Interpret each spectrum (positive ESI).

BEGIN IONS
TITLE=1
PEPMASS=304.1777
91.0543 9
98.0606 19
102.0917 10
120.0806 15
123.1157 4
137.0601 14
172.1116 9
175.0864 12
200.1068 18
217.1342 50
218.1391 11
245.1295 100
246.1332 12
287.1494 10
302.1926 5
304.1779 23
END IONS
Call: Likely N=C(N)NCCCC1NC(=O)C(Cc2ccccc2)NC1=O or a close isomer (C15H21N5O2, [M+H]+). Retention 50 s.
Chance of each structure for C15H21N5O2 [M+H]+: N=C(N)NCCCC1NC(=O)C(Cc2ccccc2)NC1=O 74%; not listed 26%
Assigned peaks: 91.0543: C7H7+; 98.0606: C5H8NO+; 102.0917: C5H12NO+; 120.0806: C8H10N+; 123.1157: C9H15+; 137.0601: C8H9O2+; 172.1116: C12H14N+; 175.0864: C10H11N2O+; 200.1068: C13H14NO+; 217.1342: C13H17N2O+; 245.1295: C14H17N2O2+; 287.1494: C15H19N4O2+; 304.1779: precursor

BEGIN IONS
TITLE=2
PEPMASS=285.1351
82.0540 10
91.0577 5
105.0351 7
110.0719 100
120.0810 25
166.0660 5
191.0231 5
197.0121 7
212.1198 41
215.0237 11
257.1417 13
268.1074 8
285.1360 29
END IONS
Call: [M+H]+ of C15H16N4O2; a weak lead is CYCLO(-HIS-PHE), O=C1NC(Cc2cnc[nH]2)C(=O)NC1Cc1ccccc1 or something close to it. Likely class: Carboxylic acids and derivatives. Retention 52 s.
Chance of each structure: CYCLO(-HIS-PHE), O=C1NC(Cc2cnc[nH]2)C(=O)NC1Cc1ccccc1 as [M+H]+ 70%; Phe-his, NC(Cc1ccccc1)C(=O)NC(Cc1cnc[nH]1)C(=O)O as [M+H-H2O]+ 9%; not listed 21%
Assigned peaks: 105.0351: C7H5O+; 110.0719: C5H8N3+; 120.0810: C8H10N+; 166.0660: C12H8N+; 212.1198: C13H14N3+; 257.1417: C14H17N4O+; 268.1074: C15H14N3O2+; 285.1360: precursor

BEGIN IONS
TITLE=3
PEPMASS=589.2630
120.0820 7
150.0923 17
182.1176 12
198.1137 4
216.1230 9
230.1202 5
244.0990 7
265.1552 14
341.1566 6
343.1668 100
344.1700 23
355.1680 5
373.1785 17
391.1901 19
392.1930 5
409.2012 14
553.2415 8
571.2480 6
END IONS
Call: Best ion formula, uncertain: C26H41N2O13+. Retention 102 s.
Assigned peaks: 120.0820: C8H10N+; 150.0923: C9H12NO+; 182.1176: C10H16NO2+; 198.1137: C10H16NO3+; 216.1230: C10H18NO4+; 230.1202: C14H16NO2+; 244.0990: C14H14NO3+; 265.1552: C14H21N2O3+; 341.1566: C12H25N2O9+; 553.2415: C26H37N2O11+; 571.2480: C26H39N2O12+

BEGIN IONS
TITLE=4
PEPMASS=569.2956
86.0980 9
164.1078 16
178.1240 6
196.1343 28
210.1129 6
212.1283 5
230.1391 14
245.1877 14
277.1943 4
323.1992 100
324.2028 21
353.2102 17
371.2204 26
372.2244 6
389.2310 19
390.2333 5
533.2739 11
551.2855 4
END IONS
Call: Losses from the precursor: 2 H2O to 533.2739, C6H12O6 to 389.2310, C12H20O10 to 245.1877. By mass alone: 86.0980 C5H12N+. Ranked ion formulas (unconfirmed): C24H45N2O13+ 0.09. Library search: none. Retention 113 s.

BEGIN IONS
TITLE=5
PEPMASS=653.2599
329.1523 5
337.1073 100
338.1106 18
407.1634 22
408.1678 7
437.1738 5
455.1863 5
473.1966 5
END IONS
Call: Ranked ion formulas (unconfirmed): C30H41N2O14+ 0.16. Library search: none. Retention 128 s.

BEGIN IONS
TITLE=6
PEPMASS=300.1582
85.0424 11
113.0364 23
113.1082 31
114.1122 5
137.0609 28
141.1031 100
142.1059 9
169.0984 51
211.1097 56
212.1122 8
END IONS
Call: Likely formula C13H21N3O5 ([M+H]+, ion C13H22N3O5+). Likely class: Carboxylic acids and derivatives. Retention 133 s.
Assigned peaks: 113.0364: C4H5N2O2+; 113.1082: C6H13N2+; 137.0609: C8H9O2+; 141.1031: C7H13N2O+; 169.0984: C8H13N2O2+; 211.1097: C10H15N2O3+

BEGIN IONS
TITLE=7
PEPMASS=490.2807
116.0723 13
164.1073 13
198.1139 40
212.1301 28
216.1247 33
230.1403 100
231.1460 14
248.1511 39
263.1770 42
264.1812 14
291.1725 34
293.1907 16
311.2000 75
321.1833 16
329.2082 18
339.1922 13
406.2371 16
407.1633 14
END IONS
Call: Likely formula C22H39N3O9 ([M+H]+, ion C22H40N3O9+). Likely class: Carboxylic acids and derivatives. Retention 142 s.
Assigned peaks: 116.0723: C5H10NO2+; 164.1073: C10H14NO+; 198.1139: C10H16NO3+; 212.1301: C11H18NO3+; 216.1247: C10H18NO4+; 230.1403: C11H20NO4+; 248.1511: C11H22NO5+; 263.1770: C15H23N2O2+; 329.2082: C16H29N2O5+; 339.1922: C17H27N2O5+; 406.2371: C21H32N3O5+

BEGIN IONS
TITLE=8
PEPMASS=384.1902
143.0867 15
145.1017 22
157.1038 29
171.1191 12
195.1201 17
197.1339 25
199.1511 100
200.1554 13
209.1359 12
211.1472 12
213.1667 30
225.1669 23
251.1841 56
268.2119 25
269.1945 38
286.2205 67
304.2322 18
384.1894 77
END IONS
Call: Likely formula C19H29NO5S ([M+H]+, ion C19H30NO5S+). Likely class: Steroids and steroid derivatives. Retention 161 s.
Assigned peaks: 143.0867: C11H11+; 145.1017: C11H13+; 197.1339: C15H17+; 211.1472: C16H19+; 268.2119: C16H30NS+; 269.1945: C16H29OS+; 286.2205: C19H28NO+; 304.2322: C19H30NO2+; 384.1894: precursor

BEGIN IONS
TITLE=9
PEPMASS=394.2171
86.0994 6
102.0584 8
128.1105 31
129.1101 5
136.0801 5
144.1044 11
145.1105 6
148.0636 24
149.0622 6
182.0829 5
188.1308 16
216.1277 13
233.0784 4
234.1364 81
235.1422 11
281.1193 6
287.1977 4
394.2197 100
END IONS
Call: Best ion formula, uncertain: C23H28N3O3+. A better scan would help confirm this. Retention 171 s.
Chance of each structure for C23H27N3O3 [M+H]+: CCOc1cc(C(=O)N(C)CCCc2cc(-c3ccccc3)n[nH]2)ccc1OC 4%; CCOc1ccc(C(=O)NCCCc2cn(-c3ccccc3)nc2C)cc1OC 3%; CCOc1ccc(C(=O)N2CCCN(Cc3ccc(C#N)cc3)CC2)cc1OC 3%; not listed 90%
Assigned peaks: 144.1044: C7H14NO2+; 149.0622: C9H9O2+; 182.0829: C9H12NO3+; 188.1308: C9H18NO3+; 281.1193: C18H17O3+

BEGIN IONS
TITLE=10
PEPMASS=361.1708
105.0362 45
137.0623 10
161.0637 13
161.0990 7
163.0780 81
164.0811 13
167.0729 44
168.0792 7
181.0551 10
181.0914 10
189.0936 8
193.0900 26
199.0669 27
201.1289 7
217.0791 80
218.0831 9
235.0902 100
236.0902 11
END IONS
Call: Ranked ion formulas (unconfirmed): C18H25N4O2S+ 0.17. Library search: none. Retention 182 s.

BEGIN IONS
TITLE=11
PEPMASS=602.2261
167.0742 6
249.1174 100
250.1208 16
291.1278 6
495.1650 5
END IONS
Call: Best ion formula, uncertain: C29H33N5NaO8+. This ion alone may not settle the call. Retention 189 s.

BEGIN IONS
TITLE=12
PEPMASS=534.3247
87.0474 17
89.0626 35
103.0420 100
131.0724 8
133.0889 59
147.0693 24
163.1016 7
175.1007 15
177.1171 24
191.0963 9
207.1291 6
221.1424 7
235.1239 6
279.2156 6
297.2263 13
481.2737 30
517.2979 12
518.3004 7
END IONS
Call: Losses from the precursor: NH3 to 517.2979. Formula: undetermined. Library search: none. Retention 195 s.

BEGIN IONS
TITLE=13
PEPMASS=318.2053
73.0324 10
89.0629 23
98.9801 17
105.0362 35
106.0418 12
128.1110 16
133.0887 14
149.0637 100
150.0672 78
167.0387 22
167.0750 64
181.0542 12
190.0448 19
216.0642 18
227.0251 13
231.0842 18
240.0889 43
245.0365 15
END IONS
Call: Best ion formula, uncertain: C19H28NO3+. Some main peaks are unassigned, so the spectrum may be mixed. Retention 208 s.

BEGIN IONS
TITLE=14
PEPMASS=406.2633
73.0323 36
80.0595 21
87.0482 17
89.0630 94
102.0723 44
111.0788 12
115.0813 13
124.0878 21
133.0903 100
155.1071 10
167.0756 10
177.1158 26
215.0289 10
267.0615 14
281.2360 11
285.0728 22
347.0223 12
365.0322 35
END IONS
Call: Best ion formula, uncertain: C23H36NO5+. A better scan would help confirm this. Some main peaks are unassigned, so the spectrum may be mixed. Retention 223 s.

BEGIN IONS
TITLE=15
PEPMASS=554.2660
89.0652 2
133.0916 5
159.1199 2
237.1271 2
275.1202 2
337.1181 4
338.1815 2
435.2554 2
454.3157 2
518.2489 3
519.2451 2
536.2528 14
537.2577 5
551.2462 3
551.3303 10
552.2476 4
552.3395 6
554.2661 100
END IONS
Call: Losses from the precursor: H2O to 536.2528, 2 H2O to 518.2489. Formula: undetermined. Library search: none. Retention 255 s.

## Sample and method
Sample origin: Homo sapiens
Acquired on: maXis
Preparation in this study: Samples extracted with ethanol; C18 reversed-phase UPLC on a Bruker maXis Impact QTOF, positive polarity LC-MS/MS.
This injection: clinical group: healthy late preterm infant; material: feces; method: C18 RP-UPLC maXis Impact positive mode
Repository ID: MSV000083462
